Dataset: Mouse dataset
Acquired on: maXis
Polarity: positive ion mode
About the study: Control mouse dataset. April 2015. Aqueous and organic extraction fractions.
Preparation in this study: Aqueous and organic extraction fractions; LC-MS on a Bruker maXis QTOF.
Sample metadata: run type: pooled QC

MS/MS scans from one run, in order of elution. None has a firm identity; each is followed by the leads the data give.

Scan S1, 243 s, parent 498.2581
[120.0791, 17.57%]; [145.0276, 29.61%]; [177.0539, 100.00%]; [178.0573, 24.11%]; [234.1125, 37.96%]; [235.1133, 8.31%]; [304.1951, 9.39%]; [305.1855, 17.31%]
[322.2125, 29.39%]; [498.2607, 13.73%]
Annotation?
Tentatively Di-feruloyl-spermidine, COc1cc(C=CC(=O)NCCCCNCCCNC(=O)C=Cc2ccc(O)c(OC)c2)ccc1O (C27H35N3O6, [M+H]+).
Candidates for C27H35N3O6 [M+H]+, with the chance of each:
  Di-feruloyl-spermidine, COc1cc(C=CC(=O)NCCCCNCCCNC(=O)C=Cc2ccc(O)c(OC)c2)ccc1O 55%
  COc1cc(C=CC(=O)NCCCN(CCCCN)C(=O)C=Cc2ccc(O)c(OC)c2)ccc1O 15%
  COc1cc(C=CC(=O)NCCCCN(CCCN)C(=O)C=Cc2ccc(O)c(OC)c2)ccc1O 9%
  COc1cc(C=CC(=O)N(CCCCNCCCN)C(=O)C=Cc2ccc(O)c(OC)c2)ccc1O 6%
  something else 15%

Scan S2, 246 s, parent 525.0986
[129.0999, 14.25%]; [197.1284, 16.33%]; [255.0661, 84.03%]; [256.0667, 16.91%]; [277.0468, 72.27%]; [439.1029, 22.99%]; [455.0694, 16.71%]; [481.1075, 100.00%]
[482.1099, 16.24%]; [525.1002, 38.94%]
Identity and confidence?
Mass differences fit CO2 to 481.1075.

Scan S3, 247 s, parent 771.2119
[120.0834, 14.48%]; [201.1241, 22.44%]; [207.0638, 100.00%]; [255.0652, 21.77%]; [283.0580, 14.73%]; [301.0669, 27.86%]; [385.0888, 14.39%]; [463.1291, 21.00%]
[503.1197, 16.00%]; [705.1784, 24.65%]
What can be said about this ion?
The ion is C37H39O18+. A better scan would help confirm this.

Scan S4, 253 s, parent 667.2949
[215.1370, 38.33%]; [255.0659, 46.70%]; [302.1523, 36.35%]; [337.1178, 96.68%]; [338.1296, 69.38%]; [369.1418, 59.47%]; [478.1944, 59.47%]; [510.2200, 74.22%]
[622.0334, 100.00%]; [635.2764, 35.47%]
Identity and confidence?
C34H43N4O10+; most likely C34H42N4O10 as [M+H]+. No structure assigned. Class: Tetrapyrroles and derivatives. A better scan would help confirm this.
Candidates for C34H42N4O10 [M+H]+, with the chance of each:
  COC(=O)C1C(=O)c2c([nH]c(CC3NC(=O)C(C)=C3CCO)c2C)C1c1[nH]c(CC2NC(=O)C(C(O)CO)=C2C)c(C)c1CCC(=O)O (in silico) 13%
  something else 87%

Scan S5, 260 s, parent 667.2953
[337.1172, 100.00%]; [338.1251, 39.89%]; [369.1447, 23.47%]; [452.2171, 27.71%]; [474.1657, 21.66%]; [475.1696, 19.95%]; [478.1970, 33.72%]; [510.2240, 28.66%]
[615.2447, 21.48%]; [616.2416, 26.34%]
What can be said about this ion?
C34H43N4O10+; most likely C34H42N4O10 as [M+H]+. No structure assigned. Class: Tetrapyrroles and derivatives.
Candidates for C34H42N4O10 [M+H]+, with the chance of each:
  COC(=O)C1C(=O)c2c([nH]c(CC3NC(=O)C(C)=C3CCO)c2C)C1c1[nH]c(CC2NC(=O)C(C(O)CO)=C2C)c(C)c1CCC(=O)O (in silico) 16%
  something else 84%

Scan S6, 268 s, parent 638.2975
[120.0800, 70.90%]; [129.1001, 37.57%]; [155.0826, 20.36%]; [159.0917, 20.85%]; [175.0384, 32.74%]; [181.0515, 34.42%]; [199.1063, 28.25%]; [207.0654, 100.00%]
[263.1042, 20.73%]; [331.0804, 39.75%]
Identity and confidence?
Fragments with one fitting formula: 120.0800 C8H10N+.

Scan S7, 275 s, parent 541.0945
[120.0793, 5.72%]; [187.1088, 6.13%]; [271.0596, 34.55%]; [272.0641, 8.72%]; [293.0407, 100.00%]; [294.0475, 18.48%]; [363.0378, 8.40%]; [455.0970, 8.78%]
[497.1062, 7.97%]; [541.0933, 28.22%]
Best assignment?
[M+Na]+ of C24H22O13; probably Malonylgenistin, O=C(O)CC(=O)OCC1OC(Oc2cc(O)c3c(=O)c(-c4ccc(O)cc4)coc3c2)C(O)C(O)C1O or a near isomer.
Candidates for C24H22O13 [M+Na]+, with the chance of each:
  Malonylgenistin, O=C(O)CC(=O)OCC1OC(Oc2cc(O)c3c(=O)c(-c4ccc(O)cc4)coc3c2)C(O)C(O)C1O 22%
  O=C(O)CC(=O)OCC1OC(Oc2cc(O)c3c(=O)cc(-c4ccc(O)cc4)oc3c2)C(O)C(O)C1O 16%
  something else 62%

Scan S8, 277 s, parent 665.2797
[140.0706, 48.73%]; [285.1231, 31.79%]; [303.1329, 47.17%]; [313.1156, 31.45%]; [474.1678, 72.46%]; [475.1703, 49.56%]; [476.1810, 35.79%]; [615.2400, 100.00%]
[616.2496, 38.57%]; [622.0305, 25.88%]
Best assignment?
C34H41N4O10+; most likely C34H40N4O10 as [M+H]+. No structure assigned. Class: Tetrapyrroles and derivatives.

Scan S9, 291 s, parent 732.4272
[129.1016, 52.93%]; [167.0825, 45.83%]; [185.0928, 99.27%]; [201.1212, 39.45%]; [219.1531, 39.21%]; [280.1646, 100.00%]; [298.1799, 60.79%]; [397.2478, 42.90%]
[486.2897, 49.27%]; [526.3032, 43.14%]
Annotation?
Best ion formula, uncertain: C36H58N7O9+. A better scan would help confirm this.

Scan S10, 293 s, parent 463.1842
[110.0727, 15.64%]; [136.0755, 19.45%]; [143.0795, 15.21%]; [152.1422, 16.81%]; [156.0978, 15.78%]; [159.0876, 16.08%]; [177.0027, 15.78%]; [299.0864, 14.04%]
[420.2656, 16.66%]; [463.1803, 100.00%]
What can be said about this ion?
Tentatively Diferuloyl putrescine, COc1cc(C=CC(=O)NCCCCNC(=O)C=Cc2ccc(O)c(OC)c2)ccc1O or a related isomer (C24H28N2O6, [M+Na]+). Another ion of the same compound would help confirm this.

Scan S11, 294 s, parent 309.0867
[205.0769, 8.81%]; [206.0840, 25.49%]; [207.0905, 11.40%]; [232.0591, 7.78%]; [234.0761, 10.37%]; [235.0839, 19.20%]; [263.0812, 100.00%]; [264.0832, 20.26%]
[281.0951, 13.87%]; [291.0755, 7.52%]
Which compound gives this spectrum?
Mass differences fit CH2O2 to 263.0812. [M+H]+ of C17H12N2O4, probably Flazin, O=C(O)c1cc2c([nH]c3ccccc32)c(-c2ccc(CO)o2)n1. Class: Harmala alkaloids.
Candidates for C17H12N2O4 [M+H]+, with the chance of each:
  Flazin, O=C(O)c1cc2c([nH]c3ccccc32)c(-c2ccc(CO)o2)n1 79%
  something else 21%

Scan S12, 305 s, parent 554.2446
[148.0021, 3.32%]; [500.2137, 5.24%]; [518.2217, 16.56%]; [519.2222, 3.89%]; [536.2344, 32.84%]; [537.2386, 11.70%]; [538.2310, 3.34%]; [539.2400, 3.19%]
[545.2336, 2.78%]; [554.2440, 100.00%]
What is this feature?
Mass differences fit H2O to 536.2344, 2 H2O to 518.2217, 3 H2O to 500.2137. Tentative formulas, best first: C23H40NO14+, score 0.76; C30H34F2N3O5+, score 0.17. If right, neutral C23H39NO14, [M+H]+.

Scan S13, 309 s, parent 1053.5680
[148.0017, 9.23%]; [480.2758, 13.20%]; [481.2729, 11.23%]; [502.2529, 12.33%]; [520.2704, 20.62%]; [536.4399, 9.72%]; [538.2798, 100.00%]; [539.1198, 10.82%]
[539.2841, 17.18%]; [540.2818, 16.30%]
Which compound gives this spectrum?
The ion is C52H90N2NaO14S2+. Much of the strong signal is not assigned to this ion.

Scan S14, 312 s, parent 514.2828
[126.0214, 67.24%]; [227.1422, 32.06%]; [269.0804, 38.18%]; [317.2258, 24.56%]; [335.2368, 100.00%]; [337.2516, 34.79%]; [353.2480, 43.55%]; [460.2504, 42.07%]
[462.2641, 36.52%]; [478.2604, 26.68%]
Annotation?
Mass differences fit 2 H2O to 478.2604, 3 H2O to 460.2504. Tentatively 7-oxo-taurodeoxycholate, CC(CCC(=O)NCCS(=O)(=O)O)C1CCC2C3C(=O)CC4CC(O)CCC4(C)C3CC(O)C12C or a related isomer (C26H43NO7S, [M+H]+). Class: Steroids and steroid derivatives.
Candidates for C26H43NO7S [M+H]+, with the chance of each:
  7-oxo-taurodeoxycholate, CC(CCC(=O)NCCS(=O)(=O)O)C1CCC2C3C(=O)CC4CC(O)CCC4(C)C3CC(O)C12C 25%
  CC(CCC(=O)NCCS(=O)(=O)O)C1CCC23C4C(CC(O)C12C)C1(C)CCC(O)CC1CC43O 7%
  CC(CCC(=O)NCCS(=O)(=O)O)C1CCC2C3C(=O)C(O)C4CC(O)CCC4(C)C3CCC12C (in silico) 3%
  something else 65%

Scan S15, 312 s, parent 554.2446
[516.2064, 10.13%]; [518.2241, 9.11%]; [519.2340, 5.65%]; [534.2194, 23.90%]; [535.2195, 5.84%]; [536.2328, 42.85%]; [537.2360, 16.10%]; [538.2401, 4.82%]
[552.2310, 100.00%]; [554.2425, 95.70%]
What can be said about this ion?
Mass differences fit H2O to 536.2328. Tentative formulas, best first: C30H34F2N3O5+, score 0.17; C27H37N3NaO8+, score 0.10.

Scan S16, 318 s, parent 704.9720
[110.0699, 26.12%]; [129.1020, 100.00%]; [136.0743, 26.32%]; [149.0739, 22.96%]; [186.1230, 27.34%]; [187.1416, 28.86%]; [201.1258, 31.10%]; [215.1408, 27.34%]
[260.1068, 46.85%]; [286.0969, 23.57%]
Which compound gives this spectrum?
Fragments with one fitting formula: 129.1020 C6H13N2O+.

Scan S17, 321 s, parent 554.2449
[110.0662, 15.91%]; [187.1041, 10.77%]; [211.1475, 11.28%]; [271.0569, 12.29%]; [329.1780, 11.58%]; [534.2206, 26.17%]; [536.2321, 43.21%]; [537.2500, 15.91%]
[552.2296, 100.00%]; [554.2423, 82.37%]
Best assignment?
Mass differences fit H2O to 536.2321. Tentative formulas, best first: C30H34F2N3O5+, score 0.17; C27H35F3N3O6+, score 0.11.

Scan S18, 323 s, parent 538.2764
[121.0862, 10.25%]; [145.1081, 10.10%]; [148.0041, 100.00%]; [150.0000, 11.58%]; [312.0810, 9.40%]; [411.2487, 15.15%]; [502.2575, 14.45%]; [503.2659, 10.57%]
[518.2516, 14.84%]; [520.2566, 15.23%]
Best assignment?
Best ion formula, uncertain: C29H41NNaO7+.

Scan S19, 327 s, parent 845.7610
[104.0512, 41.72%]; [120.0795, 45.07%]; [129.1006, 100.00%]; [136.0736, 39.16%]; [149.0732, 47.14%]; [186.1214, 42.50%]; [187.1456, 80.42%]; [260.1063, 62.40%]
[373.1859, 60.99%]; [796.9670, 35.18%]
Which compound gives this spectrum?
Fragments with one fitting formula: 120.0795 C8H10N+.

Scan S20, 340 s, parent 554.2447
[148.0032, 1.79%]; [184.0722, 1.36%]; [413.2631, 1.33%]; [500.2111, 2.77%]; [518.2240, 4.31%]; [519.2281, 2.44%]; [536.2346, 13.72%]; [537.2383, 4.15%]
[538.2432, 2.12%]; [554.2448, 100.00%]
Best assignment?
Mass differences fit H2O to 536.2346, 2 H2O to 518.2240, 3 H2O to 500.2111. Tentative formulas, best first: C30H34F2N3O5+, score 0.17.

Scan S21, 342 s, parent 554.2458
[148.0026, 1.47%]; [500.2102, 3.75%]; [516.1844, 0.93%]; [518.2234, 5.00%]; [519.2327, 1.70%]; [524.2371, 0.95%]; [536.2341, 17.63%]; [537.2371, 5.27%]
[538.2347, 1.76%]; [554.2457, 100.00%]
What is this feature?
Mass differences fit H2O to 536.2341, 2 H2O to 518.2234.

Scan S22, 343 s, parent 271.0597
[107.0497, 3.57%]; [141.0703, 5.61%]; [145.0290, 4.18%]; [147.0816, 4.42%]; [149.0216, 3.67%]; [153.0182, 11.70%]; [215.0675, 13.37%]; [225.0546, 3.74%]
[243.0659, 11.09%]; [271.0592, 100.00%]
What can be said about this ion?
Mass differences fit CH2O2 to 225.0546. The ion is C15H11O5+.

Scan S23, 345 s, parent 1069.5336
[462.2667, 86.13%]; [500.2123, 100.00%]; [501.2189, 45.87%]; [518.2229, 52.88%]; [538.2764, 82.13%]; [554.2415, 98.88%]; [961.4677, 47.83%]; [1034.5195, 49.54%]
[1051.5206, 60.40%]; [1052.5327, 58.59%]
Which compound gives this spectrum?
Mass differences fit H2O to 1051.5206.

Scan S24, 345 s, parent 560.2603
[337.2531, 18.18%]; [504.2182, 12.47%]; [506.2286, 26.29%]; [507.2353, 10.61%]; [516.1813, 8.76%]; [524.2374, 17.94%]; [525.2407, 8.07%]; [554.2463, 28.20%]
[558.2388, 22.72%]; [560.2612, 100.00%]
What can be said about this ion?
Mass differences fit 2 H2O to 524.2374, 3 H2O to 506.2286.

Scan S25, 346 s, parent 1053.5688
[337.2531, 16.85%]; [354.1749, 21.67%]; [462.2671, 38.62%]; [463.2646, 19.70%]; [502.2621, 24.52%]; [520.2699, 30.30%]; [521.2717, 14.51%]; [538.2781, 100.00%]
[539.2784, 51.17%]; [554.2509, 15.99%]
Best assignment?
The ion is C52H90N2NaO14S2+. Much of the strong signal is not assigned to this ion.

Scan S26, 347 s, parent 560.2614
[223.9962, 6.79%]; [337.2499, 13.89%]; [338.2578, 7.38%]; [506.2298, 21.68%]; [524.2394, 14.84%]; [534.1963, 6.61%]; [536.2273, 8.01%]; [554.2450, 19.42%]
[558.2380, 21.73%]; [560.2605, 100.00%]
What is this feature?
Mass differences fit 2 H2O to 524.2394, 3 H2O to 506.2298.

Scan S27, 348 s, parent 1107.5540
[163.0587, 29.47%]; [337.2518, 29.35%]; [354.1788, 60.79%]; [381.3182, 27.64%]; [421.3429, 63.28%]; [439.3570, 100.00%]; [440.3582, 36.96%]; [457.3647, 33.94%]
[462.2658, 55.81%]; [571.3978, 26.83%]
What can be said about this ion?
[M+H]+ of C53H86O24; probably Soyasaponin A2, CC1(C)CC2C3=CCC4C5(C)CCC(OC6OC(C(=O)O)C(O)C(O)C6OC6OC(CO)C(O)C(O)C6O)C(C)(CO)C5CCC4(C)C3(C)CCC2(C)C(OC2OCC(O)C(OC3OC(CO)C(O)C(O)C3O)C2O)C1O or a near isomer.

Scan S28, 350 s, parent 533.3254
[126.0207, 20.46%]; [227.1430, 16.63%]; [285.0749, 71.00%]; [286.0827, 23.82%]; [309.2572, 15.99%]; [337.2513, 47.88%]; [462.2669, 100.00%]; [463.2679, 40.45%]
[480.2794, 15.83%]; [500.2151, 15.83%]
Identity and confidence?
[M+NH4]+ of C26H45NO7S; probably Taurocholic acid, CC(CCC(=O)NCCS(=O)(=O)O)C1CCC2C3C(O)CC4CC(O)CCC4(C)C3CC(O)C12C or a near isomer. Class: Steroids and steroid derivatives.
Candidates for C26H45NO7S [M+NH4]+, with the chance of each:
  Taurocholic acid, CC(CCC(=O)NCCS(=O)(=O)O)C1CCC2C3C(O)CC4CC(O)CCC4(C)C3CC(O)C12C 30%
  CC(CCC(=O)NCCS(=O)(=O)O)C1CCC2C3(O)CCC4CC(O)CCC4(C)C3CC(O)C12C 16%
  taurohyocholic acid, CC(CCC(=O)NCCS(=O)(=O)O)C1CCC2C3C(O)C(O)C4CC(O)CCC4(C)C3CCC12C 9%
  CC1CC(O)CC2CC(O)C3C(CC(O)C4(C)C(C(C)CCC(=O)NCCS(=O)(=O)O)CCC34)C12 5%
  something else 40%

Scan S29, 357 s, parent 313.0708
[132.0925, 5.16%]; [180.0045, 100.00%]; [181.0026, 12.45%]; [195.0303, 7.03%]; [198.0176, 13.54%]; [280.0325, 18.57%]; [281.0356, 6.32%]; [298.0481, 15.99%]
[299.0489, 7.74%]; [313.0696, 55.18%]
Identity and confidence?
Best ion formula, uncertain: C17H13O6+.
Candidates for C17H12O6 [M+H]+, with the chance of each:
  Betavulgarin, COc1c2c(cc3occ(-c4ccccc4O)c(=O)c13)OCO2 27%
  COc1c2c(cc3c(=O)c(-c4ccc(O)cc4)coc13)OCO2 10%
  Irisone A, COc1ccccc1-c1coc2cc3c(c(O)c2c1=O)OCO3 6%
  something else 57%

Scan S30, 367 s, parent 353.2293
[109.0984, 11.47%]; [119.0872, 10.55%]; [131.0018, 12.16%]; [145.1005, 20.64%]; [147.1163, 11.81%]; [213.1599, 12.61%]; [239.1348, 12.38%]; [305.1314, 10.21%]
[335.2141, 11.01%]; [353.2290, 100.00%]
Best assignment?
Best ion formula, uncertain: C20H33O5+. The call may need more than this one scan.

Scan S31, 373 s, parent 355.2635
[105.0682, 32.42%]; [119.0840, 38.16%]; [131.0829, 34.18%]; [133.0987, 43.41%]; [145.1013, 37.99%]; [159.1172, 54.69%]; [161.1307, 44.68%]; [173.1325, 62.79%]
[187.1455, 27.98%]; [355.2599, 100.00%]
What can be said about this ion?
The ion is C24H35O2+. May be an in-source fragment.

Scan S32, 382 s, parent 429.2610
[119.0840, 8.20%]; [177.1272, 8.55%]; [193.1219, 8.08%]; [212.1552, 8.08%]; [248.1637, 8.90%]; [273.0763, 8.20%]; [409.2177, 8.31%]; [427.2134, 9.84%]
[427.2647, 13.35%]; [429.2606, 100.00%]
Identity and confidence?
The ion is C24H38NaO5+. A better scan would help confirm this.

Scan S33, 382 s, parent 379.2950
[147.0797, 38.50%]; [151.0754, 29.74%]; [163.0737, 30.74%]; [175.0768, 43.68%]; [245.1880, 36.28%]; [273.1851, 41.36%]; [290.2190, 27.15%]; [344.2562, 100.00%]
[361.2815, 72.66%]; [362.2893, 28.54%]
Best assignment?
Mass differences fit H2O + NH3 to 344.2562. Best ion formula, uncertain: C22H39N2O3+.

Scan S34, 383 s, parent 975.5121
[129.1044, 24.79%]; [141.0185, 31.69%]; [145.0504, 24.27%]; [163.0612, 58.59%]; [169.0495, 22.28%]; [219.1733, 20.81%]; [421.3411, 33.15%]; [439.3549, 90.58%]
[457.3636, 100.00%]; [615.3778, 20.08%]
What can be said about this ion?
Fragments with one fitting formula: 141.0185 C6H5O4+.
